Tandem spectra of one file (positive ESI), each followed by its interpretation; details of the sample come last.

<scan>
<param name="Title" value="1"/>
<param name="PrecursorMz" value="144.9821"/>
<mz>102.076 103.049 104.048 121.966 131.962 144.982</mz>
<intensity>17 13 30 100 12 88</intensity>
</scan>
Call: Ion formula probably C2H7ClO3P+. Much of the strong signal is not assigned to this ion. Observed at 9.1 min.

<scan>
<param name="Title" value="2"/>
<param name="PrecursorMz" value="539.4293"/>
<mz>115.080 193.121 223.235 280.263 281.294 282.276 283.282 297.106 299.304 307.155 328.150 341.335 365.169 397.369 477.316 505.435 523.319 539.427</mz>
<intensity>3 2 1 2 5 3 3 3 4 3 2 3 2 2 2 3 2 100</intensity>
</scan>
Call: Ion formula probably C32H59O6+. The call may need more than this one scan. Observed at 8.9 min.

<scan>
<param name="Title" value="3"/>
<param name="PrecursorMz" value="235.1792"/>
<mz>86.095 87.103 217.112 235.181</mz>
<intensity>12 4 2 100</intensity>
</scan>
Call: Ion C14H23N2O+, likely [M+H]+ of C14H22N2O; structure open. Observed at 8.4 min.
Peak formulas, by exact mass: 235.181 = C14H23N2O+ (precursor); 86.095 = C5H12N+

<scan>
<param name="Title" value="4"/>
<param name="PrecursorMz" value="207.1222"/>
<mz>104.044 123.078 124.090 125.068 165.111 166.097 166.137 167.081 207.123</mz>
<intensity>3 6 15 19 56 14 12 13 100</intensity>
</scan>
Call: Ion formula C10H15N4O+; adduct and structure open. This scan alone may not settle the call. Observed at 8.6 min.

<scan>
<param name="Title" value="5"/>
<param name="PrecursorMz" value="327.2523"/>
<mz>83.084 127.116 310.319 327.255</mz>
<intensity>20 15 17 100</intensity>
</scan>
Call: Ion formula C19H35O4+; adduct and structure open. This scan alone may not settle the call. Observed at 8.7 min.

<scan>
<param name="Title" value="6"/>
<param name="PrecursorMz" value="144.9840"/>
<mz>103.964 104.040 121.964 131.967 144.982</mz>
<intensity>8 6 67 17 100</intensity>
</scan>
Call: Ion formula probably C5H2N2NaS+. This scan alone may not settle the call. Observed at 9.0 min.

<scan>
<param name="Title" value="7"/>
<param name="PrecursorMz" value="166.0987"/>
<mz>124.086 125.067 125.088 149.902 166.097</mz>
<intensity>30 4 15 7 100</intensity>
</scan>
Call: Ion formula probably C8H12N3O+. This scan alone may not settle the call. Observed at 8.4 min.
Peak formulas, by exact mass: 166.097 = C8H12N3O+ (precursor); 124.086 = C6H10N3+

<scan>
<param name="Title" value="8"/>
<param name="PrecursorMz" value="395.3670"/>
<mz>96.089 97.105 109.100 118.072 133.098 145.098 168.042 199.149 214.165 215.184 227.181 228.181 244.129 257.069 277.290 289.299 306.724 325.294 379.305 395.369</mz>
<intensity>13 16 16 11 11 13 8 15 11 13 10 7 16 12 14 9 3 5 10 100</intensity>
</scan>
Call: Ion formula C29H47+; adduct and structure open. This scan alone may not settle the call. Observed at 8.9 min.

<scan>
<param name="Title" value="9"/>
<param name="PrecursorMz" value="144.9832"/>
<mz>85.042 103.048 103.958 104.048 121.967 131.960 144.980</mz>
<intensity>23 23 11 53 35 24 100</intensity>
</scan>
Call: Likely inorganic or metal-containing ion. Observed at 8.8 min.

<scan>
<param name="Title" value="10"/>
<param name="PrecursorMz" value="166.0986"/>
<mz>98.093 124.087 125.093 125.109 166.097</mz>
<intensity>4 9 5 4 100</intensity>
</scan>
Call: Ion formula probably C8H12N3O+. This scan alone may not settle the call. Observed at 8.7 min.

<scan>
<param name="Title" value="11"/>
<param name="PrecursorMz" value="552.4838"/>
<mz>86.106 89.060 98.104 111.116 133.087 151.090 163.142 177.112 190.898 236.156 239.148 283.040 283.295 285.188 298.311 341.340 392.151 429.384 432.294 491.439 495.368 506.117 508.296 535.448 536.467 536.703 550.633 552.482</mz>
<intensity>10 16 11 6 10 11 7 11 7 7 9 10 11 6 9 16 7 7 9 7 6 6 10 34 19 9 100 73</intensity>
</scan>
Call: Ion formula probably C30H66NO7+. This scan alone may not settle the call. Observed at 8.3 min.

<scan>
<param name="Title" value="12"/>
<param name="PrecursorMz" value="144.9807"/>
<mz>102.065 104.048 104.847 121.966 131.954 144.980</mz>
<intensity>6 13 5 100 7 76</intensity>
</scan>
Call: Ion formula probably C2H7ClO3P+. This scan alone may not settle the call. Much of the strong signal is not assigned to this ion. Observed at 9.5 min.

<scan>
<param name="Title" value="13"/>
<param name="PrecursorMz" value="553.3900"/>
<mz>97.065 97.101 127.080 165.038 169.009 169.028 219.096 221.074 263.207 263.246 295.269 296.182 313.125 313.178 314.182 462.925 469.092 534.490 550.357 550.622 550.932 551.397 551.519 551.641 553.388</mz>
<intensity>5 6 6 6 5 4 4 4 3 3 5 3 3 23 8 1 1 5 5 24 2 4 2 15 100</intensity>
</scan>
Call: Ion formula probably C33H54NaO5+. This scan alone may not settle the call. Observed at 8.9 min.

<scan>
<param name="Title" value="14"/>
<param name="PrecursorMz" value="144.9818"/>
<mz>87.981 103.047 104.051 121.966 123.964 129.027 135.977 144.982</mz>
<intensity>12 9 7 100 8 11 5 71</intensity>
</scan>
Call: Ion formula probably C2H7ClO3P+. Much of the strong signal is not assigned to this ion. Observed at 10.0 min.

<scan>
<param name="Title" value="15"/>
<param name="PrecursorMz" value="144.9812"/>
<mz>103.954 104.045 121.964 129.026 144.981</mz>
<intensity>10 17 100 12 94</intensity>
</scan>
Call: Ion formula probably C2H7ClO3P+. Much of the strong signal is not assigned to this ion. Observed at 9.5 min.

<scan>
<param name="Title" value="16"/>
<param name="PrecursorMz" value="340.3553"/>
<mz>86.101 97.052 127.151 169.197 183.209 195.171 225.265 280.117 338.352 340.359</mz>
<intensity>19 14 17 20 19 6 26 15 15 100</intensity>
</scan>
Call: Ion formula probably C22H46NO+. This scan alone may not settle the call. Observed at 8.8 min.

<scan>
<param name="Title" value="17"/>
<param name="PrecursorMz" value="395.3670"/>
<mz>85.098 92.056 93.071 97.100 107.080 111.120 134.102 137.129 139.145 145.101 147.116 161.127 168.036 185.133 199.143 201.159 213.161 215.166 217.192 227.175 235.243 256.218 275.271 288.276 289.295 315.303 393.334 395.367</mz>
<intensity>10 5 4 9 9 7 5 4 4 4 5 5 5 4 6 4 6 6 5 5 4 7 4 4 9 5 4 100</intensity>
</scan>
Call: Ion formula probably C27H48Na+. This scan alone may not settle the call. Observed at 9.0 min.

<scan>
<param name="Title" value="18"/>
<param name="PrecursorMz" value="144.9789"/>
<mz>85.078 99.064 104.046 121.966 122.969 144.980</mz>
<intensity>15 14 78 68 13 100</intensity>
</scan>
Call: Likely inorganic or metal-containing ion. Observed at 8.6 min.

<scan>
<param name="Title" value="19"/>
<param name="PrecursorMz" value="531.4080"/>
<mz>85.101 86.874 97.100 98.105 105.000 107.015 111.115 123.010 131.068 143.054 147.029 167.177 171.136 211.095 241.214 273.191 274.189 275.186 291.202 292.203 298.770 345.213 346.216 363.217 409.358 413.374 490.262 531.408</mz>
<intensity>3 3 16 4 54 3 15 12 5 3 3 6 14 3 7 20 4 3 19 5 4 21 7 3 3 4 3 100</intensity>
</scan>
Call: Ion formula C30H59O5S+; adduct and structure open. This scan alone may not settle the call. Observed at 8.9 min.

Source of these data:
Source: Homo sapiens
MS platform: maXis
Study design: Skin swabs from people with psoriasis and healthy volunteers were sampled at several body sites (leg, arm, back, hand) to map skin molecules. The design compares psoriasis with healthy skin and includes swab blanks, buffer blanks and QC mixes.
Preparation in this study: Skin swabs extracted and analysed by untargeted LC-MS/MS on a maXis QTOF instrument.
Material: skin swab
Clinical group: psoriasis
Data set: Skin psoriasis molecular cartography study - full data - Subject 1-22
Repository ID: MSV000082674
